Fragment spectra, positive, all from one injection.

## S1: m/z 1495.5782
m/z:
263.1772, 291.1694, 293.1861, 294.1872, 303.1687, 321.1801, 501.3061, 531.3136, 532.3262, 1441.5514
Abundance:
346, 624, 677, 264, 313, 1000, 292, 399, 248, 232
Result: Mass differences fit 3 H2O to 1441.5514. No formula scored well. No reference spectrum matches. Elutes at 4.6 min.

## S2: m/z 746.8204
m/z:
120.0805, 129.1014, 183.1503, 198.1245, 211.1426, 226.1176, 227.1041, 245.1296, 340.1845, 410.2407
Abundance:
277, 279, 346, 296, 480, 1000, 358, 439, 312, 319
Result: Low-mass fragments fit 120.0805 C8H10N+. Often a marker: 120.0805 (phenylalanine immonium); isomers are possible. No formula scored well. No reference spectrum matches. Elutes at 4.7 min.

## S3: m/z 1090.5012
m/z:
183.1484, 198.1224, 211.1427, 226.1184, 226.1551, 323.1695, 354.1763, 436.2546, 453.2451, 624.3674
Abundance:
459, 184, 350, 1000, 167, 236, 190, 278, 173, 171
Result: No formula scored well. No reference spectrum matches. Elutes at 5.1 min.

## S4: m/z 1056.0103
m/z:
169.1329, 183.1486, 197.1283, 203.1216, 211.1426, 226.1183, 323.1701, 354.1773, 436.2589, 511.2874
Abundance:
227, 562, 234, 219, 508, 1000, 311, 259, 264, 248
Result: No formula scored well. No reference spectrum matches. Elutes at 5.1 min.

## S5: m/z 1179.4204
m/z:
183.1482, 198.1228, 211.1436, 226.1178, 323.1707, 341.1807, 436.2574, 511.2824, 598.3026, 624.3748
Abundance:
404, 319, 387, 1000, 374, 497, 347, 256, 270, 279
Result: No formula scored well. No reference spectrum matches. Elutes at 5.1 min.

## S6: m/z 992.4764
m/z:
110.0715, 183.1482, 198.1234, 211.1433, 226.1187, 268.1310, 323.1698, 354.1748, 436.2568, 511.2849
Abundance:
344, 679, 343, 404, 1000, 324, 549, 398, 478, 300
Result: No formula scored well. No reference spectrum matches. Elutes at 5.2 min.

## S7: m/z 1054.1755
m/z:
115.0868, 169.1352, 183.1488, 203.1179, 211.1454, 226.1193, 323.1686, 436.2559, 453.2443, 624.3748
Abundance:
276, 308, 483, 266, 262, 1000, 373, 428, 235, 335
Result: Low-mass fragments fit 115.0868 C5H11N2O+. No formula scored well. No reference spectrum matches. Elutes at 5.3 min.

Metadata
Organism or sample type: Homo sapiens
Acquired on: maXis
This injection: clinical group: healthy; material: breast milk; method: positive ESI, C18 RP-UPLC, maXis Impact, 5 uL injection; extract: methanol-water (4:1)
